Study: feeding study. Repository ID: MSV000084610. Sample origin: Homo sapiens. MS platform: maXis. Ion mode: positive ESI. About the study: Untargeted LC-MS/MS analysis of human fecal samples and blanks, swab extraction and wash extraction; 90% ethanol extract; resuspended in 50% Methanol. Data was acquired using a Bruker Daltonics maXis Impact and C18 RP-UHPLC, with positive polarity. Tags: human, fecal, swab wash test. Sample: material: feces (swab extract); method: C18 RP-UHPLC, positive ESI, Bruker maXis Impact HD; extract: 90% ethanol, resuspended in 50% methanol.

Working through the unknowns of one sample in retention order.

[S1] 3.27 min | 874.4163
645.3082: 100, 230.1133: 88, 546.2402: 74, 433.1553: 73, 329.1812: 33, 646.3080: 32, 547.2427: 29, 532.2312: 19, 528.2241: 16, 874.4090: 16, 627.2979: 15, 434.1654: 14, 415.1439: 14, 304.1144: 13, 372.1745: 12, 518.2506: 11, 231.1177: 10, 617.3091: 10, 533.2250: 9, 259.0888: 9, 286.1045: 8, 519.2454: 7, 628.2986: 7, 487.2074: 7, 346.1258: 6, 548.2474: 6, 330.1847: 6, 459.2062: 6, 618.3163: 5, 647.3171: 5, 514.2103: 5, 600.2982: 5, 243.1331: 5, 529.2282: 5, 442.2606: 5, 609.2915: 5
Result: Tentative composition C36H60N9O16+.

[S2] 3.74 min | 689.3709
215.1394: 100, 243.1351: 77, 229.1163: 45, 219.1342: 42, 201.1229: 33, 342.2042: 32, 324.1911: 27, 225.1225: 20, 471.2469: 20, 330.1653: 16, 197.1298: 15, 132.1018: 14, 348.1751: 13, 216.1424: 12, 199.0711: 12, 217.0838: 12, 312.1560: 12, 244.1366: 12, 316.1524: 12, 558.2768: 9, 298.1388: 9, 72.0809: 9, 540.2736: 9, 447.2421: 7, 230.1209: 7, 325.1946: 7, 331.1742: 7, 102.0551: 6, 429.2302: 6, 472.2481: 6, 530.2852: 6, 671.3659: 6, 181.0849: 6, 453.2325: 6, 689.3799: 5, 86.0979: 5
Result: Fragments with one fitting formula: 102.0551 C4H8NO2+, 72.0809 C4H10N+.

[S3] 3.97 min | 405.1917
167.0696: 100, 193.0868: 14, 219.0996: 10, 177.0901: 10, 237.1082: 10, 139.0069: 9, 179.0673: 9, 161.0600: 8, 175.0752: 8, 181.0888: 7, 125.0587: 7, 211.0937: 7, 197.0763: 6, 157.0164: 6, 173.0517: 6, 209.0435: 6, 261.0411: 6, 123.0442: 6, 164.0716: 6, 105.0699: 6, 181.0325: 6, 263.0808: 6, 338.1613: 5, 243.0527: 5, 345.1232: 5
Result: Likely formula C22H28O7 ([M+H]+, ion C22H29O7+).
Chance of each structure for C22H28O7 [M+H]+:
- COc1cc(CCC(=O)CC(O)CCc2cc(OC)c(O)c(OC)c2)ccc1O, p=0.16
- other, p=0.84
Peak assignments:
- 105.0699 C8H9+
- 125.0587 C7H9O2+
- 161.0600 C10H9O2+
- 167.0696 C9H11O3+
- 175.0752 C11H11O2+
- 181.0325 C5H9O7+
- 209.0435 C10H9O5+
- 211.0937 C11H15O4+
- 219.0996 C13H15O3+

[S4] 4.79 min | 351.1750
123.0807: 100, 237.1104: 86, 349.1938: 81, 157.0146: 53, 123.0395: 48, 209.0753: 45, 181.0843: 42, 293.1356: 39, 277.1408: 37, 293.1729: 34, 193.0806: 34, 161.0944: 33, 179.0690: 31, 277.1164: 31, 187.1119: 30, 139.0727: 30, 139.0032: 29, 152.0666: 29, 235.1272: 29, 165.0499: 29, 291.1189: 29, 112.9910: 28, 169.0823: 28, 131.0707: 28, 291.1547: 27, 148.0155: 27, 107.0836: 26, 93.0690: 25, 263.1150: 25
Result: Tentative composition C17H28NaO6+. This spectrum alone may not be enough to confirm it.
Peak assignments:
- 93.0690 C7H9+
- 131.0707 C6H11O3+
- 139.0727 C6H12NaO2+
- 165.0499 C7H10NaO3+
- 169.0823 C7H14NaO3+
- 187.1119 C13H15O+
- 235.1272 C12H20NaO3+
- 291.1189 C14H20NaO5+
- 291.1547 C15H24NaO4+

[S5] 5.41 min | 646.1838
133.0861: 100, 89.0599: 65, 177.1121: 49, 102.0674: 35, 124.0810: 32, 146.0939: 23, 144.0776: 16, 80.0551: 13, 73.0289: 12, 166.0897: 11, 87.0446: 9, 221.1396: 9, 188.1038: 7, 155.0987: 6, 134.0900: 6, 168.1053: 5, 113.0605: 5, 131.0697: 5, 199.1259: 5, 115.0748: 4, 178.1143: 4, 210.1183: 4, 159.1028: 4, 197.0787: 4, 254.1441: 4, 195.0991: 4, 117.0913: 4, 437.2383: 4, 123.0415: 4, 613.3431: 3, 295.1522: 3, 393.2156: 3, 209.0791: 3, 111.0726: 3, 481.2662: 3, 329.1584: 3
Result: Fragments with one fitting formula: 89.0599 C4H9O2+, 87.0446 C4H7O2+, 73.0289 C3H5O2+. Often a marker: 89.0599 (polyethylene glycol unit); isomers are possible.

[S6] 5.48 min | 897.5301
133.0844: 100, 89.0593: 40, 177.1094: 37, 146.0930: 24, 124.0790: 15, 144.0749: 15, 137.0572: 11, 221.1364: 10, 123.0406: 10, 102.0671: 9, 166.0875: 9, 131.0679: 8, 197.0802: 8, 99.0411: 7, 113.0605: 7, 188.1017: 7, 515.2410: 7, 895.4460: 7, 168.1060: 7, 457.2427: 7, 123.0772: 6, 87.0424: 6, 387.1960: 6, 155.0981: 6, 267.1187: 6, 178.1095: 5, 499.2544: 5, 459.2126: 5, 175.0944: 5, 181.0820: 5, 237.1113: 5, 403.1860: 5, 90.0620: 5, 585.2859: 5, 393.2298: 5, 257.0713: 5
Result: Fragments with one fitting formula: 113.0605 C6H9O2+, 89.0593 C4H9O2+, 87.0424 C4H7O2+. Often a marker: 89.0593 (polyethylene glycol unit); isomers are possible.

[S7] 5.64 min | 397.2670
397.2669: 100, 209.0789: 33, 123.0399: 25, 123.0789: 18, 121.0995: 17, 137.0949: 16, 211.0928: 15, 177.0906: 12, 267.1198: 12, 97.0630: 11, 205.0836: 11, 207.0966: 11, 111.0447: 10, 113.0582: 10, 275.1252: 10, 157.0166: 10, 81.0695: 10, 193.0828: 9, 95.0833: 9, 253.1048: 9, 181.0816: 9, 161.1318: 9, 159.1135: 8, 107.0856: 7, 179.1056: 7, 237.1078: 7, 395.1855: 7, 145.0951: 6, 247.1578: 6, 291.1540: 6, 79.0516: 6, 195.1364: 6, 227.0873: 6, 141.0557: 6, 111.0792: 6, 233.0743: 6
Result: Tentative composition C24H38NaO3+. This ion alone may not settle the call.
Peak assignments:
- 81.0695 C6H9+
- 107.0856 C8H11+
- 111.0447 C6H7O2+
- 137.0949 C9H13O+
- 161.1318 C12H17+
- 179.1056 C11H15O2+
- 207.0966 C10H16NaO3+
- 397.2669 C24H38NaO3+ (precursor)

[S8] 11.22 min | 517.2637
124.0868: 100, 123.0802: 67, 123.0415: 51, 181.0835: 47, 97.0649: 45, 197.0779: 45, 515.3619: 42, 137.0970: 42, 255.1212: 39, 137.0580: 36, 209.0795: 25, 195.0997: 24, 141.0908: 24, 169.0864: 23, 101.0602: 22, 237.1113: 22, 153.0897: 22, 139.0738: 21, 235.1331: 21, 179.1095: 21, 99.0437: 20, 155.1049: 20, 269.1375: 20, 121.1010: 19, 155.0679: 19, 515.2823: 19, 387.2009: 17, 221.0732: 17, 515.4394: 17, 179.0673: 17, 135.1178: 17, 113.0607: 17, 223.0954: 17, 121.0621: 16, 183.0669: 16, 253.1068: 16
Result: Fragments with one fitting formula: 137.0970 C9H13O+, 135.1178 C10H15+, 121.1010 C9H13+, 113.0607 C6H9O2+.

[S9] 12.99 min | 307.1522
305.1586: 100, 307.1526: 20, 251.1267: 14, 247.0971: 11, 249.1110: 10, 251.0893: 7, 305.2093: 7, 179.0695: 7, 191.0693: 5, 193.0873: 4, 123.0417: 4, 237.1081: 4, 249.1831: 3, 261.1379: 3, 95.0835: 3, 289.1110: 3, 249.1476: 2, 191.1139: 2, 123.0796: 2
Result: Tentative composition C15H24NaO5+. This spectrum alone may not be enough to confirm it. Much of the strong signal is not assigned to this ion.
